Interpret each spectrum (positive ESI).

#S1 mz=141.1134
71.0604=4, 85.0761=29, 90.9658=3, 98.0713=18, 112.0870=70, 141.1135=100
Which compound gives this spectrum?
[M+H]+ of C6H12N4, probably Methenamine, C1N2CN3CN1CN(C2)C3. Likely class: Diazinanes. Eluted at 13.1 min.
Assigned peaks: 71.0604: C3H7N2+ (C3H6N2 lost); 85.0761: C4H9N2+ (C2H4N2 lost); 98.0713: C4H8N3+ (C2H5N lost); 112.0870: C5H10N3+ (CH3N lost); 141.1135: C6H13N4+ (precursor)
Possible structures for C6H12N4 [M+H]+ (probability): 90% Methenamine, C1N2CN3CN1CN(C2)C3; 10% something else

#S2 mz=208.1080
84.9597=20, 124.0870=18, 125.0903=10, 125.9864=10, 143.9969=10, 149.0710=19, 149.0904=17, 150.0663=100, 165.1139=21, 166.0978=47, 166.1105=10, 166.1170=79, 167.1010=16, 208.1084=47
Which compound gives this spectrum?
Ion C10H14N3O2+, likely [M+H]+ of C10H13N3O2; structure open. Eluted at 12.9 min.
Assigned peaks: 124.0870: C6H10N3+ (C4H4O2 lost); 149.0710: C8H9N2O+ (C2H5NO lost); 150.0663: C7H8N3O+ (C3H6O lost); 166.0978: C8H12N3O+ (C2H2O lost); 166.1105: C9H14N2O+•; 208.1084: C10H14N3O2+ (precursor)
Possible structures for C10H13N3O2 [M+H]+ (probability): 15% N-(3,4-diaminophenyl)-3-oxobutanamide, CC(=O)CC(=O)Nc1ccc(N)c(N)c1; 5% N-(3-acetamido-5-aminophenyl)acetamide, CC(=O)Nc1cc(N)cc(NC(C)=O)c1; 80% something else

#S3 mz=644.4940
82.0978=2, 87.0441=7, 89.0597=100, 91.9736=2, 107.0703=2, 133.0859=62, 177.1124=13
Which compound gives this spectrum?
Ion C32H70NO11+, likely [M+NH4]+ of C32H66O11; structure open. Likely class: Organooxygen compounds. Eluted at 13.2 min.
Assigned peaks: 87.0441: C4H7O2+; 89.0597: C4H9O2+; 133.0859: C6H13O3+; 177.1124: C8H17O4+
Possible structures for C32H66O11 [M+NH4]+ (probability): 20% CCCCCCCCCCCCOCCOCCOCCOCCOCCOCCOCCOCCOCCOCCO; 6% CC(C)CC(C)CC(CC(C)C)OCCOCCOCCOCCOCCOCCOCCOCCOCCOCCO; 4% CCCCCCCCCCC(C)OCCOCCOCCOCCOCCOCCOCCOCCOCCOCCO (in silico); 70% something else

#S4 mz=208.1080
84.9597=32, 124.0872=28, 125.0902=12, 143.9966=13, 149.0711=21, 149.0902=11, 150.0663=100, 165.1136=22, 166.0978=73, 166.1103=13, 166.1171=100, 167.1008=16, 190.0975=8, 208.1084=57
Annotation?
Ion C10H14N3O2+, likely [M+H]+ of C10H13N3O2; structure open. Eluted at 13.0 min.
Assigned peaks: 124.0872: C6H10N3+ (C4H4O2 lost); 149.0711: C8H9N2O+ (C2H5NO lost); 150.0663: C7H8N3O+ (C3H6O lost); 166.0978: C8H12N3O+ (C2H2O lost); 166.1103: C9H14N2O+•; 190.0975: C10H12N3O+ (H2O lost); 208.1084: C10H14N3O2+ (precursor)
Possible structures for C10H13N3O2 [M+H]+ (probability): 15% N-(3,4-diaminophenyl)-3-oxobutanamide, CC(=O)CC(=O)Nc1ccc(N)c(N)c1; 5% N-(3-acetamido-5-aminophenyl)acetamide, CC(=O)Nc1cc(N)cc(NC(C)=O)c1; 80% something else

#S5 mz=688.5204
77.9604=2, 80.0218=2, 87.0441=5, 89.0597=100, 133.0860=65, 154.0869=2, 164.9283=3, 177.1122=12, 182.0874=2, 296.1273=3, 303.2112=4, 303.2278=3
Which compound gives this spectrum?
Ion C34H74NO12+, likely [M+NH4]+ of C34H70O12; structure open. Likely class: Organooxygen compounds. Eluted at 12.9 min.
Assigned peaks: 87.0441: C4H7O2+; 89.0597: C4H9O2+; 133.0860: C6H13O3+; 177.1122: C8H17O4+
Possible structures for C34H70O12 [M+NH4]+ (probability): 19% CCCCCCCCCCCCOCCOCCOCCOCCOCCOCCOCCOCCOCCOCCOCCO; 4% CCCCCCCCCCC(C)OCCOCCOCCOCCOCCOCCOCCOCCOCCOCCOCCO (in silico); 77% something else

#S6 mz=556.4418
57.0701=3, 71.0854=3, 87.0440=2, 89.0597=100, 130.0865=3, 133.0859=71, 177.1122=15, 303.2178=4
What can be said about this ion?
[M+NH4]+ of C28H58O9; a weak lead is Octaethylene glycol monododecyl ether, CCCCCCCCCCCCOCCOCCOCCOCCOCCOCCOCCOCCO or something close to it. Likely class: Organooxygen compounds. Eluted at 13.2 min.
Assigned peaks: 89.0597: C4H9O2+; 133.0859: C6H13O3+; 177.1122: C8H17O4+
Possible structures for C28H58O9 [M+NH4]+ (probability): 41% Octaethylene glycol monododecyl ether, CCCCCCCCCCCCOCCOCCOCCOCCOCCOCCOCCOCCO; 59% something else

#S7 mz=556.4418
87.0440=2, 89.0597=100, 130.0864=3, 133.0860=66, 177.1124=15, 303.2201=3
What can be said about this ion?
[M+NH4]+ of C28H58O9; a weak lead is Octaethylene glycol monododecyl ether, CCCCCCCCCCCCOCCOCCOCCOCCOCCOCCOCCOCCO or something close to it. Likely class: Organooxygen compounds. Eluted at 13.0 min.
Assigned peaks: 89.0597: C4H9O2+; 133.0860: C6H13O3+; 177.1124: C8H17O4+
Possible structures for C28H58O9 [M+NH4]+ (probability): 41% Octaethylene glycol monododecyl ether, CCCCCCCCCCCCOCCOCCOCCOCCOCCOCCOCCOCCO; 59% something else

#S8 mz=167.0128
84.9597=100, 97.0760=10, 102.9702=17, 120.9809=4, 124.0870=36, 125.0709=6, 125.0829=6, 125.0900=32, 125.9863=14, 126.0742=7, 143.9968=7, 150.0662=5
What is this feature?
Likely inorganic or metal-containing ion. Eluted at 13.2 min.

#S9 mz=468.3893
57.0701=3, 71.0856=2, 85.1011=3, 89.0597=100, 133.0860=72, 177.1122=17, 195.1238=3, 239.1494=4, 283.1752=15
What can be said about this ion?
Ion C24H54NO7+, likely [M+NH4]+ of C24H50O7; structure open. Likely class: Organooxygen compounds. Eluted at 12.9 min.
Assigned peaks: 239.1494: C10H23O6+; 283.1752: C12H27O7+
Possible structures for C24H50O7 [M+NH4]+ (probability): 21% Hexaethylene glycol monododecyl ether, CCCCCCCCCCCCOCCOCCOCCOCCOCCOCCO; 5% CCCCCCCCCCC(C)OCCOCCOCCOCCOCCOCCO (in silico); 74% something else

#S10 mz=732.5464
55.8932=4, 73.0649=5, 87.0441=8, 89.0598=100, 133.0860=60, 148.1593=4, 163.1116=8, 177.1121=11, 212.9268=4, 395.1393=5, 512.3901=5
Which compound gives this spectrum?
[M+NH4]+ of C36H74O13; a weak lead is CCCCCCCCCCCCOCCOCCOCCOCCOCCOCCOCCOCCOCCOCCOCCOCCO or something close to it. Likely class: Organooxygen compounds. Eluted at 13.0 min.
Assigned peaks: 73.0649: C4H9O+; 87.0441: C4H7O2+; 89.0598: C4H9O2+; 133.0860: C6H13O3+; 163.1116: C11H15O+; 177.1121: C8H17O4+
Possible structures for C36H74O13 [M+NH4]+ (probability): 37% CCCCCCCCCCCCOCCOCCOCCOCCOCCOCCOCCOCCOCCOCCOCCOCCO; 3% CCCCCCCCCCCCC(O)COCCOCCOCCOCCOCCOCCOCCOCCOCCOCCOCCO; 60% something else

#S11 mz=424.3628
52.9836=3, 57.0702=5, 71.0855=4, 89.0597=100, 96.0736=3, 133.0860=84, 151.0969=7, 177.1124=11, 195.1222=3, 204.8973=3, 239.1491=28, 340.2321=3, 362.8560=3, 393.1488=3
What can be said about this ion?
[M+NH4]+ of C22H46O6; probably Laureth-5, CCCCCCCCCCCCOCCOCCOCCOCCOCCO or a near isomer. Likely class: Organooxygen compounds. Eluted at 13.2 min.
Assigned peaks: 57.0702: C4H9+; 71.0855: C5H11+; 151.0969: C6H15O4+; 239.1491: C10H23O6+
Possible structures for C22H46O6 [M+NH4]+ (probability): 24% Laureth-5, CCCCCCCCCCCCOCCOCCOCCOCCOCCO; 17% CCCCCCCCCCC(C)OCCOCCOCCOCCOCCO; 9% CCCCCCCCCC(CC)OCCOCCOCCOCCOCCO; 4% CCCCCCCC(CCCC)OCCOCCOCCOCCOCCO; 46% something else

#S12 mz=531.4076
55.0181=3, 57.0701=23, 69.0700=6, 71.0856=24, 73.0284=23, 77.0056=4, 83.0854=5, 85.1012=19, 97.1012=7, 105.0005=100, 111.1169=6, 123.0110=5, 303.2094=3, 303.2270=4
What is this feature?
[M+H]+ of C30H58O5S; probably CCCCCCCCCCCCOC(=O)CCSCCC(=O)OCCCCCCC(O)CCCCC or a near isomer. Likely class: Carboxylic acids and derivatives. Eluted at 12.8 min.
Assigned peaks: 57.0701: C4H9+; 69.0700: C5H9+; 71.0856: C5H11+; 73.0284: C3H5O2+; 83.0854: C6H11+; 85.1012: C6H13+; 97.1012: C7H13+; 105.0005: C3H5O2S+; 111.1169: C8H15+; 123.0110: C3H7O3S+
Possible structures for C30H58O5S [M+H]+ (probability): 30% Didodecyl 3,3'-sulphinylbispropionate, CCCCCCCCCCCCOC(=O)CC[S+]([O-])CCC(=O)OCCCCCCCCCCCC; 5% CCCCCCCCCCCCOC(=O)CCSCCC(=O)OCCCCCCC(O)CCCCC; 4% CCCCCCCCCCCCOC(=O)CCSCC(O)C(=O)OCCCCCCCCCCCC; 3% CC(C)CCCCCCCCCOC(=O)CC[S+]([O-])CCC(=O)OCCCCCCCCCC(C)C (in silico); 3% CCCCCCCCCCCCOC(=O)CCSCCC(=O)OCCCCCCCCCCCCO (in silico); 55% something else

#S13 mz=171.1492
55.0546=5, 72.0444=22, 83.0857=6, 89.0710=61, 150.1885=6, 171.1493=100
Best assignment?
Ion C9H19N2O+, likely [M+H]+ of C9H18N2O; structure open. Eluted at 13.1 min.
Assigned peaks: 55.0546: C4H7+; 72.0444: C3H6NO+ (C6H13N lost); 83.0857: C6H11+ (C3H8N2O lost); 89.0710: C3H9N2O+ (C6H10 lost); 171.1493: C9H19N2O+ (precursor)
Possible structures for C9H18N2O [M+H]+ (probability): 14% 3-Cyclohexyl-1,1-dimethylurea, CN(C)C(=O)NC1CCCCC1; 86% something else

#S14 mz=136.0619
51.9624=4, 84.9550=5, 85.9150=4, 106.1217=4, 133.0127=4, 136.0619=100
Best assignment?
Best ion formula, uncertain: C5H6N5+. Eluted at 12.9 min.

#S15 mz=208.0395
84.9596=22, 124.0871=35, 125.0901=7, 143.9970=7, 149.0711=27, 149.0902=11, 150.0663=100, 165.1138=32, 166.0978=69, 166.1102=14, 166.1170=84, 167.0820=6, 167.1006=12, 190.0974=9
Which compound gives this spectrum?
No confident match or formula. Eluted at 12.9 min.

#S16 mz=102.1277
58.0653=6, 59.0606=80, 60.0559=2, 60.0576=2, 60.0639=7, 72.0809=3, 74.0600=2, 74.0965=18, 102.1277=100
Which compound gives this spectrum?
Ion C6H16N+, likely [M+H]+ of C6H15N; structure open. Eluted at 13.2 min.

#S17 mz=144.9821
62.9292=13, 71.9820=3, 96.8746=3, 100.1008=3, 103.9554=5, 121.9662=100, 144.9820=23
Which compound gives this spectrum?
Likely inorganic or metal-containing ion. Eluted at 13.0 min.

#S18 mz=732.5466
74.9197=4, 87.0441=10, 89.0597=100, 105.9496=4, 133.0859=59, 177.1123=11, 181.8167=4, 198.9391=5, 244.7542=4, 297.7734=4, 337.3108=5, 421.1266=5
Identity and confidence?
[M+NH4]+ of C36H74O13; a weak lead is CCCCCCCCCCCCOCCOCCOCCOCCOCCOCCOCCOCCOCCOCCOCCOCCO or something close to it. Likely class: Organooxygen compounds. Eluted at 13.3 min.
Assigned peaks: 87.0441: C4H7O2+; 89.0597: C4H9O2+; 133.0859: C6H13O3+; 177.1123: C8H17O4+; 337.3108: C22H41O2+
Possible structures for C36H74O13 [M+NH4]+ (probability): 36% CCCCCCCCCCCCOCCOCCOCCOCCOCCOCCOCCOCCOCCOCCOCCOCCO; 3% CCCCCCCCCCCCC(O)COCCOCCOCCOCCOCCOCCOCCOCCOCCOCCOCCO; 61% something else

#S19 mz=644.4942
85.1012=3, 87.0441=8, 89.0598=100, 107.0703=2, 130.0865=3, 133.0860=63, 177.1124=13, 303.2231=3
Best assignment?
Ion C32H70NO11+, likely [M+NH4]+ of C32H66O11; structure open. Likely class: Organooxygen compounds. Eluted at 12.9 min.
Assigned peaks: 87.0441: C4H7O2+; 89.0598: C4H9O2+; 133.0860: C6H13O3+; 177.1124: C8H17O4+
Possible structures for C32H66O11 [M+NH4]+ (probability): 20% CCCCCCCCCCCCOCCOCCOCCOCCOCCOCCOCCOCCOCCOCCO; 6% CC(C)CC(C)CC(CC(C)C)OCCOCCOCCOCCOCCOCCOCCOCCOCCOCCO; 4% CCCCCCCCCCC(C)OCCOCCOCCOCCOCCOCCOCCOCCOCCOCCO (in silico); 70% something else

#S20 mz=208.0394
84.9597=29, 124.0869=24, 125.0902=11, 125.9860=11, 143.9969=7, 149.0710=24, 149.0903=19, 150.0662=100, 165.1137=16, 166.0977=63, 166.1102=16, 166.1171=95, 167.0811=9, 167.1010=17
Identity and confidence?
Not annotated. Eluted at 13.2 min.

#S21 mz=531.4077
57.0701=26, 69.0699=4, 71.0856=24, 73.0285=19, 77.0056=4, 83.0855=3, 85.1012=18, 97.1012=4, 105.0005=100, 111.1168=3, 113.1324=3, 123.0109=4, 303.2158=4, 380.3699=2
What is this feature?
[M+H]+ of C30H58O5S; probably CCCCCCCCCCCCOC(=O)CCSCCC(=O)OCCCCCCC(O)CCCCC or a near isomer. Likely class: Carboxylic acids and derivatives. Eluted at 13.1 min.
Assigned peaks: 57.0701: C4H9+; 69.0699: C5H9+; 71.0856: C5H11+; 73.0285: C3H5O2+; 77.0056: C2H5OS+; 85.1012: C6H13+; 97.1012: C7H13+; 105.0005: C3H5O2S+; 123.0109: C3H7O3S+
Possible structures for C30H58O5S [M+H]+ (probability): 30% Didodecyl 3,3'-sulphinylbispropionate, CCCCCCCCCCCCOC(=O)CC[S+]([O-])CCC(=O)OCCCCCCCCCCCC; 5% CCCCCCCCCCCCOC(=O)CCSCCC(=O)OCCCCCCC(O)CCCCC; 4% CCCCCCCCCCCCOC(=O)CCSCC(O)C(=O)OCCCCCCCCCCCC; 3% CC(C)CCCCCCCCCOC(=O)CC[S+]([O-])CCC(=O)OCCCCCCCCCC(C)C (in silico); 3% CCCCCCCCCCCCOC(=O)CCSCCC(=O)OCCCCCCCCCCCCO (in silico); 55% something else

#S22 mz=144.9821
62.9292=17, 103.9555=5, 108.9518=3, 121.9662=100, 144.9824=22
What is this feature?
Likely inorganic or metal-containing ion. Eluted at 13.1 min.

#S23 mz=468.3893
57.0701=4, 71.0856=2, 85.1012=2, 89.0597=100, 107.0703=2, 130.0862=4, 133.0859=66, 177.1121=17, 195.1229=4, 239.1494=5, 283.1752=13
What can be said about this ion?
Ion C24H54NO7+, likely [M+NH4]+ of C24H50O7; structure open. Likely class: Organooxygen compounds. Eluted at 13.1 min.
Assigned peaks: 57.0701: C4H9+; 195.1229: C8H19O5+; 239.1494: C10H23O6+; 283.1752: C12H27O7+
Possible structures for C24H50O7 [M+NH4]+ (probability): 21% Hexaethylene glycol monododecyl ether, CCCCCCCCCCCCOCCOCCOCCOCCOCCOCCO; 5% CCCCCCCCCCC(C)OCCOCCOCCOCCOCCOCCO (in silico); 74% something else

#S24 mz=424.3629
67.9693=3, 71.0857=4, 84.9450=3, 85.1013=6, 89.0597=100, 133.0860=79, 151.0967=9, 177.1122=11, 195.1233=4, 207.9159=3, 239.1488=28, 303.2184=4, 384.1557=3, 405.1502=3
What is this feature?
[M+NH4]+ of C22H46O6; probably Laureth-5, CCCCCCCCCCCCOCCOCCOCCOCCOCCO or a near isomer. Likely class: Organooxygen compounds. Eluted at 12.9 min.
Assigned peaks: 71.0857: C5H11+; 85.1013: C6H13+; 151.0967: C6H15O4+; 195.1233: C8H19O5+; 239.1488: C10H23O6+
Possible structures for C22H46O6 [M+NH4]+ (probability): 24% Laureth-5, CCCCCCCCCCCCOCCOCCOCCOCCOCCO; 17% CCCCCCCCCCC(C)OCCOCCOCCOCCOCCO; 9% CCCCCCCCCC(CC)OCCOCCOCCOCCOCCO; 4% CCCCCCCC(CCCC)OCCOCCOCCOCCOCCO; 46% something else

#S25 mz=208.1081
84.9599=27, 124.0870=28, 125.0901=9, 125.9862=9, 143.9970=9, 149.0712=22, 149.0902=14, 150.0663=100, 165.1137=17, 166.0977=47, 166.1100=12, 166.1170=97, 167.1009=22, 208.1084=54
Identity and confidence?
Ion C10H14N3O2+, likely [M+H]+ of C10H13N3O2; structure open. Eluted at 13.2 min.
Assigned peaks: 124.0870: C6H10N3+ (C4H4O2 lost); 149.0712: C8H9N2O+ (C2H5NO lost); 150.0663: C7H8N3O+ (C3H6O lost); 166.0977: C8H12N3O+ (C2H2O lost); 166.1100: C9H14N2O+•; 208.1084: C10H14N3O2+ (precursor)
Possible structures for C10H13N3O2 [M+H]+ (probability): 15% N-(3,4-diaminophenyl)-3-oxobutanamide, CC(=O)CC(=O)Nc1ccc(N)c(N)c1; 5% N-(3-acetamido-5-aminophenyl)acetamide, CC(=O)Nc1cc(N)cc(NC(C)=O)c1; 80% something else

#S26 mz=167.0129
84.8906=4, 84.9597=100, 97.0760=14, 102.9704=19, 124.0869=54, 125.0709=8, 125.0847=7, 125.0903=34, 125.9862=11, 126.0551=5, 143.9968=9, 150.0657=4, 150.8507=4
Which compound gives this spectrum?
Probably not a sample metabolite as such: calcium adduct ion, CaC5H7N2O2+. Eluted at 13.0 min.

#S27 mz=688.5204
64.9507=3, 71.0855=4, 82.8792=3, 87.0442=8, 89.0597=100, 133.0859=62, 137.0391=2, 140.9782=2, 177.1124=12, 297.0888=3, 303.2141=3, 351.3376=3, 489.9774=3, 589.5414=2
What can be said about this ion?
Ion C34H74NO12+, likely [M+NH4]+ of C34H70O12; structure open. Likely class: Organooxygen compounds. Eluted at 13.3 min.
Assigned peaks: 87.0442: C4H7O2+; 89.0597: C4H9O2+; 133.0859: C6H13O3+; 177.1124: C8H17O4+
Possible structures for C34H70O12 [M+NH4]+ (probability): 19% CCCCCCCCCCCCOCCOCCOCCOCCOCCOCCOCCOCCOCCOCCOCCO; 4% CCCCCCCCCCC(C)OCCOCCOCCOCCOCCOCCOCCOCCOCCOCCOCCO (in silico); 77% something else

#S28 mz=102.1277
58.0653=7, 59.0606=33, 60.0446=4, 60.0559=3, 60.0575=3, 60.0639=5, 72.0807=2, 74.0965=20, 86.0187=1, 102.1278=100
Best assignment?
Ion C6H16N+, likely [M+H]+ of C6H15N; structure open. Eluted at 12.9 min.

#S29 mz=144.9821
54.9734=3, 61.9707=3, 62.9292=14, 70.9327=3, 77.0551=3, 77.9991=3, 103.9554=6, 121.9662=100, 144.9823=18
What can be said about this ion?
Likely inorganic or metal-containing ion. Eluted at 13.3 min.

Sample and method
Organism or sample type: Komagataella phaffii
Instrument: Q Exactive HF
Study design: HILIC LC-MS/MS metabolomics of the yeast Komagataella phaffii, acquired in positive ion mode on a Q Exactive HF. The dataset holds a single run, so it supports no group comparison.
Preparation in this study: HILIC separation on ACQUITY UPLC BEH Amide column (2.1x100 mm, 1.7 um); A: water, 10 mM ammonium formate, 0.1% formic acid; B: 80% acetonitrile, same additives; Q Exactive HF, data-dependent MS/MS.
Method: HILIC BEH Amide, positive mode, ddMS2, Q Exactive HF
Carbon isotope: 12C (unlabelled)
Dataset: Komagataella phaffii metabolites BEH Amide 10mM HCOONH4 15min
